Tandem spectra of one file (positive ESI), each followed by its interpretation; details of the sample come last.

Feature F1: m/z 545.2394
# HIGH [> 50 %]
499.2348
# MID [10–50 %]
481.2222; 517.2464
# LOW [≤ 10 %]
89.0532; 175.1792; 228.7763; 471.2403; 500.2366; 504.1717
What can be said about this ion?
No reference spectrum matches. No confident formula. Losses from the precursor: CO to 517.2464, CH2O2 to 499.2348, CH2O2 + H2O to 481.2222. Eluted at 345 s.

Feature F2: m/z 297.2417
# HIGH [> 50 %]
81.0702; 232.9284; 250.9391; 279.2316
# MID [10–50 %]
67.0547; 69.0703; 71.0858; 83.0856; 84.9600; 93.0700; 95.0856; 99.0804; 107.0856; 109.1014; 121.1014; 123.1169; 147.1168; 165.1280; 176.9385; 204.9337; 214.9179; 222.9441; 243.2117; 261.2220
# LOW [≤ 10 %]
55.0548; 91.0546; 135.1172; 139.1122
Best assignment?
Composition C18H33O3+; not identified further. Eluted at 338 s.
Peak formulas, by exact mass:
- m/z 55.0548 C4H7+
- m/z 67.0547 C5H7+
- m/z 69.0703 C5H9+
- m/z 71.0858 C5H11+
- m/z 81.0702 C6H9+
- m/z 83.0856 C6H11+
- m/z 91.0546 C7H7+
- m/z 93.0700 C7H9+
- m/z 95.0856 C7H11+
- m/z 99.0804 C6H11O+
- m/z 107.0856 C8H11+
- m/z 109.1014 C8H13+
- m/z 121.1014 C9H13+
- m/z 123.1169 C9H15+
- m/z 135.1172 C10H15+
- m/z 139.1122 C9H15O+
- m/z 147.1168 C11H15+
- m/z 165.1280 C11H17O+
- m/z 243.2117 C18H27+ loss of 3 H2O
- m/z 261.2220 C18H29O+ loss of 2 H2O
- m/z 279.2316 C18H31O2+ loss of H2O

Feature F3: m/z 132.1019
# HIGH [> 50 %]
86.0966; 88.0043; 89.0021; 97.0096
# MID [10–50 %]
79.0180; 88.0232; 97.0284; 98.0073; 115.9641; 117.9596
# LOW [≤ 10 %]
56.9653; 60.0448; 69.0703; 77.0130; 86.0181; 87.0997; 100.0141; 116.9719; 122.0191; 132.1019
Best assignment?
C6H14NO2+; most likely C6H13NO2 as [M+H]+. No structure assigned. Some main peaks are unassigned, so the spectrum may be mixed. Eluted at 348 s.

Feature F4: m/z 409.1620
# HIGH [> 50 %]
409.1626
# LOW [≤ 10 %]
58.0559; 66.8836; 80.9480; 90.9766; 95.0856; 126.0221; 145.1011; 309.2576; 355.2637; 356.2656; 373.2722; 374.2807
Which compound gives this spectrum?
Composition C22H26NaO6+; not identified further. Another ion of the same compound would help confirm this. Eluted at 333 s.

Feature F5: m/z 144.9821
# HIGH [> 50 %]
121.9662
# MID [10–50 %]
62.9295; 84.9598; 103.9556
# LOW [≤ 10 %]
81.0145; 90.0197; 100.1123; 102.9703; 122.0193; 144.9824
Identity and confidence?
Likely inorganic or metal-containing ion. Eluted at 348 s.

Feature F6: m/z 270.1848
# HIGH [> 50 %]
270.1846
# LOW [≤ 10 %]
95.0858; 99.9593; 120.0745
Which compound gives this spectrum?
Best ion formula, uncertain: C18H24NO+. Another ion of the same compound would help confirm this. Eluted at 352 s.

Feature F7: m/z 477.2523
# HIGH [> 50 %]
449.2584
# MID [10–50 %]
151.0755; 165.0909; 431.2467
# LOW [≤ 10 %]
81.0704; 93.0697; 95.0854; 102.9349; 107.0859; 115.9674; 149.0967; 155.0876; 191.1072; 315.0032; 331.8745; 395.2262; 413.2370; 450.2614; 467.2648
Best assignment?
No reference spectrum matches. Tentative formulas, best first: C32H33N2O2+ (76% of fragment height). Losses from the precursor: CO to 449.2584, CH2O2 to 431.2467. Eluted at 339 s.

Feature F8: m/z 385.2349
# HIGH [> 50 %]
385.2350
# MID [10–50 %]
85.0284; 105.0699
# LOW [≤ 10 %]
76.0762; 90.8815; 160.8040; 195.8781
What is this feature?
Best ion formula, uncertain: C22H34NaO4+. Eluted at 349 s.
Chance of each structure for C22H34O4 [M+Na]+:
- 1-O-octyl 6-O-(2-phenylethyl) hexanedioate, CCCCCCCCOC(=O)CCCCC(=O)OCCc1ccccc1 0.09
- 1-O-heptyl 7-O-(2-phenylethyl) heptanedioate, CCCCCCCOC(=O)CCCCCC(=O)OCCc1ccccc1 0.05
- other 0.86
Peak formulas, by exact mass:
- m/z 85.0284 C4H5O2+
- m/z 105.0699 C8H9+
- m/z 385.2350 precursor

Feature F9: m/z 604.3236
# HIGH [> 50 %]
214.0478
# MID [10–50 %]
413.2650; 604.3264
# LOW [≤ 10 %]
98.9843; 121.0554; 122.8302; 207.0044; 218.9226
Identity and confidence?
C34H47NNaO7+; most likely C34H47NO7 as [M+Na]+. No structure assigned. This scan alone may not settle the call. Eluted at 352 s.
Chance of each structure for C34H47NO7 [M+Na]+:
- CC(CCC(=O)O)C1CCC2C3C(O)CC4CC(OC(=O)CC5C(=O)Nc6ccccc65)CCC4(C)C3CC(O)C12C (in silico) 0.14
- other 0.86
Peak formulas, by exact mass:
- m/z 214.0478 C10H9NNaO3+
- m/z 413.2650 C24H38NaO4+
- m/z 604.3264 precursor

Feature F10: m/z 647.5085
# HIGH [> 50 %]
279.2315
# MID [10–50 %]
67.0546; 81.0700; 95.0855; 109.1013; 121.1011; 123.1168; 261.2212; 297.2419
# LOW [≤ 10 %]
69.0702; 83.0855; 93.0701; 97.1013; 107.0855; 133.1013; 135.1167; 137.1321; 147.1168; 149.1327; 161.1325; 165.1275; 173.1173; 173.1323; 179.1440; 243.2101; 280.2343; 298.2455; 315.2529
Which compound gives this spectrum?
Best ion formula, uncertain: C36H71O9+. Another ion of the same compound would help confirm this. Eluted at 343 s.
Peak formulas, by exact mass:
- m/z 67.0546 C5H7+
- m/z 69.0702 C5H9+
- m/z 81.0700 C6H9+
- m/z 83.0855 C6H11+
- m/z 93.0701 C7H9+
- m/z 95.0855 C7H11+
- m/z 97.1013 C7H13+
- m/z 107.0855 C8H11+
- m/z 109.1013 C8H13+
- m/z 121.1011 C9H13+
- m/z 123.1168 C9H15+
- m/z 133.1013 C10H13+
- m/z 135.1167 C10H15+
- m/z 137.1321 C10H17+
- m/z 147.1168 C11H15+
- m/z 149.1327 C11H17+
- m/z 161.1325 C12H17+
- m/z 165.1275 C11H17O+
- m/z 173.1323 C13H17+
- m/z 179.1440 C12H19O+
- m/z 243.2101 C18H27+
- m/z 261.2212 C18H29O+
- m/z 279.2315 C18H31O2+
- m/z 297.2419 C18H33O3+
- m/z 315.2529 C18H35O4+

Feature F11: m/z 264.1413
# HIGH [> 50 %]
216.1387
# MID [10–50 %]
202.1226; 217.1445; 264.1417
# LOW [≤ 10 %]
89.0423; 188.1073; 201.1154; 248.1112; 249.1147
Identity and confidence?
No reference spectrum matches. Tentative formulas, best first: C15H22NOS+ (78% of fragment height). Top candidate: [M+H]+ of C15H21NOS. Assuming C15H22NOS+: fragment formulas: 248.1112 C14H18NOS+, 216.1387 C14H18NO+, 202.1226 C13H16NO+, 188.1073 C12H14NO+. Losses from the precursor: CH4S to 216.1387. Eluted at 338 s.

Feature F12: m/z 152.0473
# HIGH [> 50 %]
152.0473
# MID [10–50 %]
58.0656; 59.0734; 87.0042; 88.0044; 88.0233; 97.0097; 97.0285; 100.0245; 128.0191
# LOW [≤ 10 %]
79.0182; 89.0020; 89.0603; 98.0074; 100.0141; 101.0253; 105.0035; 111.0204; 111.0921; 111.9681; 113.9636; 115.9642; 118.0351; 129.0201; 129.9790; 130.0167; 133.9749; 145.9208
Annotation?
Best ion formula, uncertain: C6H11KNO+. Another ion of the same compound would help confirm this. Eluted at 341 s.

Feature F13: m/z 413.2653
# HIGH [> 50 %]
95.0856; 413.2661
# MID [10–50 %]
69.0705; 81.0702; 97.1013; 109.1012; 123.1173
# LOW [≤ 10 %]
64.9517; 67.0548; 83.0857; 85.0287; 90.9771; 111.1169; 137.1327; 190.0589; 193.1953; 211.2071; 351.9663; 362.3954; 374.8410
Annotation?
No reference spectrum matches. Tentative formulas, best first: C21H37N2O6+ (82% of fragment height). Small ions: 137.1327 C10H17+, 123.1173 C9H15+, 111.1169 C8H15+, 109.1012 C8H13+, 97.1013 C7H13+, 95.0856 C7H11+, 85.0287 C4H5O2+, 83.0857 C6H11+, 81.0702 C6H9+, 69.0705 C5H9+, 67.0548 C5H7+. Eluted at 341 s.

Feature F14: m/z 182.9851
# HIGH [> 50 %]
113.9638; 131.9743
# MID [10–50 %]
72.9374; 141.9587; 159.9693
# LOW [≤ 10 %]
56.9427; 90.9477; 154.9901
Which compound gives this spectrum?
Likely inorganic or metal-containing ion. Eluted at 337 s.

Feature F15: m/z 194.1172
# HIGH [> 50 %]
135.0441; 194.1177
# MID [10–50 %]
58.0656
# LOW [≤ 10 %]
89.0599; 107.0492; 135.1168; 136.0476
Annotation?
[M]+ of C11H16NO2; best candidate, uncertain: (4-carboxyphenyl)methyl-trimethylazanium, C[N+](C)(C)Cc1ccc(C(=O)O)cc1. Eluted at 343 s.
Chance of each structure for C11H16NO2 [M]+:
- (4-carboxyphenyl)methyl-trimethylazanium, C[N+](C)(C)Cc1ccc(C(=O)O)cc1 0.58
- (3-carboxyphenyl)methyl-trimethylazanium, C[N+](C)(C)Cc1cccc(C(=O)O)c1 0.06
- other 0.36
Peak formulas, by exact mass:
- m/z 58.0656 C3H8N+
- m/z 107.0492 C7H7O+ loss of C4H9NO
- m/z 135.0441 C8H7O2+ loss of C3H9N
- m/z 194.1177 precursor

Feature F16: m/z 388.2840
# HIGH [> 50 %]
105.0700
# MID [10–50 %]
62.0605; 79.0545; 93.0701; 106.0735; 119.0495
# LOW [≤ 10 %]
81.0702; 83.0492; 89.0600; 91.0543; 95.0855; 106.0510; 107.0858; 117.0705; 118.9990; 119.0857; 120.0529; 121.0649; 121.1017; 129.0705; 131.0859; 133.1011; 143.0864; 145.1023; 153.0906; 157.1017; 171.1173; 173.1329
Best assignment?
Tentatively the lipid NAE 22:6;O (C24H37NO3, [M+H]+). Eluted at 333 s.
Peak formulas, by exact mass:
- m/z 62.0605 C2H8NO+
- m/z 79.0545 C6H7+
- m/z 81.0702 C6H9+
- m/z 91.0543 C7H7+
- m/z 93.0701 C7H9+
- m/z 105.0700 C8H9+
- m/z 107.0858 C8H11+
- m/z 119.0495 C8H7O+
- m/z 131.0859 C10H11+
- m/z 171.1173 C13H15+

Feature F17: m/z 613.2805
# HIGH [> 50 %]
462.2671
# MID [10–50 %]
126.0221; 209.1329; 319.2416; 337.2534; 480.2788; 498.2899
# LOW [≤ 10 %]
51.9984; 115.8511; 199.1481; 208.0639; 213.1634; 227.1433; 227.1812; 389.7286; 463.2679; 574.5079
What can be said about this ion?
[M+NH4]+ of C26H45NO10S2; a weak lead is 3-Sulfocholyltaurine, CC(CCC(=O)NCCS(=O)(=O)O)C1CCC2C3C(O)CC4CC(OS(=O)(=O)O)CCC4(C)C3CC(O)C12C or something close to it. Likely class: Steroids and steroid derivatives. Eluted at 347 s.
Chance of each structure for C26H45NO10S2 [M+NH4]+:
- 3-Sulfocholyltaurine, CC(CCC(=O)NCCS(=O)(=O)O)C1CCC2C3C(O)CC4CC(OS(=O)(=O)O)CCC4(C)C3CC(O)C12C 0.28
- CC(CCC(=O)NCCS(=O)(=O)O)C1CCC2C3C(OS(=O)(=O)O)CC4CC(O)CCC4(C)C3CC(O)C12C 0.14
- CC(CCC(=O)NCCS(=O)(=O)O)C1CCC2C3C(O)CC4CC(O)CCC4(C)C3CC(OS(=O)(=O)O)C12C (in silico) 0.03
- other 0.55
Peak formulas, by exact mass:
- m/z 126.0221 C2H8NO3S+
- m/z 199.1481 C15H19+
- m/z 208.0639 C7H14NO4S+
- m/z 213.1634 C16H21+
- m/z 227.1433 C16H19O+
- m/z 498.2899 C23H48NO6S2+

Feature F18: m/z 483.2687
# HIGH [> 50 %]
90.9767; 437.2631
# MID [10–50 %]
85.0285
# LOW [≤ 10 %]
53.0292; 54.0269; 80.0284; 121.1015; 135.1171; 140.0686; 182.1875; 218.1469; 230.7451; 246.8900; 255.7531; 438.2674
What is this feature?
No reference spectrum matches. No confident formula. Losses from the precursor: CH2O2 to 437.2631. Small ions: 135.1171 C10H15+, 121.1015 C9H13+, 85.0285 C4H5O2+. Eluted at 340 s.

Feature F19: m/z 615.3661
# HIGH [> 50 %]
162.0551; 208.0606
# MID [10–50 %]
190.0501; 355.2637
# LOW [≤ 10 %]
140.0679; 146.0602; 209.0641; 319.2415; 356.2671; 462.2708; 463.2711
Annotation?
Best ion formula, uncertain: C34H51N2O8+. Likely class: Steroids and steroid derivatives. Eluted at 334 s.
Peak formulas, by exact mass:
- m/z 162.0551 C9H8NO2+
- m/z 190.0501 C10H8NO3+
- m/z 208.0606 C10H10NO4+
- m/z 355.2637 C24H35O2+
